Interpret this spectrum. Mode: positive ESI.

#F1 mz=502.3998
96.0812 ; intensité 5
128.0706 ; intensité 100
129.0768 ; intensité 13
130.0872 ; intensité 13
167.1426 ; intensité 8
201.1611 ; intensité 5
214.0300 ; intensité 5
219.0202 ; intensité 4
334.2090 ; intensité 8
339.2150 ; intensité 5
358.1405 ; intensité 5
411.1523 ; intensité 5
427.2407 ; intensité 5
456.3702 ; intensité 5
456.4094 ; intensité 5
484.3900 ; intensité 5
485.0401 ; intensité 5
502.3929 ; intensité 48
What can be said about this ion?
Low-mass fragments fit 128.0706 C6H10NO2+, 96.0812 C6H10N+. Candidate ion formulas, none certain: C26H58NNaO4P+ (score 0.12, explains 48%). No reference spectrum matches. RT = 302 s

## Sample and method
Organism: Homo sapiens
MS platform: maXis
Preparation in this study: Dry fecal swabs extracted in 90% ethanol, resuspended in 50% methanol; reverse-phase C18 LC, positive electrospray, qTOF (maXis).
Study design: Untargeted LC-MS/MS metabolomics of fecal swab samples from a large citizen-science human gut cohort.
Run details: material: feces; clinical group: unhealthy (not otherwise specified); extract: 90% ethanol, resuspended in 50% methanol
Dataset: AmericanGut3K dataset
Tags: Fecal
Repository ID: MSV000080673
